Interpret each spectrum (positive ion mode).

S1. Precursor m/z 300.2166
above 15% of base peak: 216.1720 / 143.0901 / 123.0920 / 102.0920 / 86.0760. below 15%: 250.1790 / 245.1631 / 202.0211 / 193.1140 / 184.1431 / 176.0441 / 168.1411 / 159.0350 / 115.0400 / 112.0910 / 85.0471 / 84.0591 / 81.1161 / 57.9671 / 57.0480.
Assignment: Tentative composition C16H30NO4+. A better scan would help confirm this. Some main peaks are unassigned, so the spectrum may be mixed. Eluted at 7.5 min.

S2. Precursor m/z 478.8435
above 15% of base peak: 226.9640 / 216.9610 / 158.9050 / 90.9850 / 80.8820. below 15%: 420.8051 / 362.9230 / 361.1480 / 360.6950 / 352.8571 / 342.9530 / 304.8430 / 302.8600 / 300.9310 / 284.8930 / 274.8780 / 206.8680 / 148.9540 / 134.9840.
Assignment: Reads as inorganic or metal-containing ion. Confidence 0.65. Eluted at 7.5 min.

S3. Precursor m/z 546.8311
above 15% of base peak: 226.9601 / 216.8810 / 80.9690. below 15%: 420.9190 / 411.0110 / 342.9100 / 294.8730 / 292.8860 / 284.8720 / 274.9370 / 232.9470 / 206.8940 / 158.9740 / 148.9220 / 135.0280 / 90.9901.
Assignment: Reads as inorganic or metal-containing ion. Confidence 0.65. Eluted at 7.5 min.

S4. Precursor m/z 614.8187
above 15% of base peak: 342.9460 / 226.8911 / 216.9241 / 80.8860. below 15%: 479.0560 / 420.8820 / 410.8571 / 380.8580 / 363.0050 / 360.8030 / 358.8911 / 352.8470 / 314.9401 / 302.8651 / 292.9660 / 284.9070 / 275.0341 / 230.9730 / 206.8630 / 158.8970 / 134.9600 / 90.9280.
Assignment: Reads as inorganic or metal-containing ion. Confidence 0.65. Eluted at 7.5 min.

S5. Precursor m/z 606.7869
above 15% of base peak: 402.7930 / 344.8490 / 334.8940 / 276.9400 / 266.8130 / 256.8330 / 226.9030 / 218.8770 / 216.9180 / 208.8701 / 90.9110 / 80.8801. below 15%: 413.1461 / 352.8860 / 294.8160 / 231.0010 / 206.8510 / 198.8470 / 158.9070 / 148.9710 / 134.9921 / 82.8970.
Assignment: Reads as inorganic or metal-containing ion. Confidence 0.65. Eluted at 7.5 min.

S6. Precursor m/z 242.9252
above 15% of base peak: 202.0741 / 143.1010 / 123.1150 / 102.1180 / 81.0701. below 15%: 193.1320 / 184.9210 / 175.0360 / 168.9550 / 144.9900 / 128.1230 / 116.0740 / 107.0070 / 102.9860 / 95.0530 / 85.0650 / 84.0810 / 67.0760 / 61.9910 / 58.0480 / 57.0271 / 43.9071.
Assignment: No confident match or formula. Eluted at 7.5 min.

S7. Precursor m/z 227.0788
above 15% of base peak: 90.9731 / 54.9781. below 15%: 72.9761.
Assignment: Ranked ion formulas (unconfirmed): C6H16N2O5P+ (50% of fragment height). Eluted at 7.5 min.

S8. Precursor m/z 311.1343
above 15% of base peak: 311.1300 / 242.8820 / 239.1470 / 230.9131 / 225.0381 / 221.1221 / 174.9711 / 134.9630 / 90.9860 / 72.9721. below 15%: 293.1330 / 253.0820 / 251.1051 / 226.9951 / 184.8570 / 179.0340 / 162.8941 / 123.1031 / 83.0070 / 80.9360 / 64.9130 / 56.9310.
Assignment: Reads as siloxane background ion. A better scan would help confirm this. Confidence 0.93. Eluted at 7.5 min.

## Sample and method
Source: Homo sapiens
Mass spectrometer: Orbitrap Eclipse
Material: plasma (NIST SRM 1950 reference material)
Method: MS/MS in quadrupole linear ion trap
Dataset: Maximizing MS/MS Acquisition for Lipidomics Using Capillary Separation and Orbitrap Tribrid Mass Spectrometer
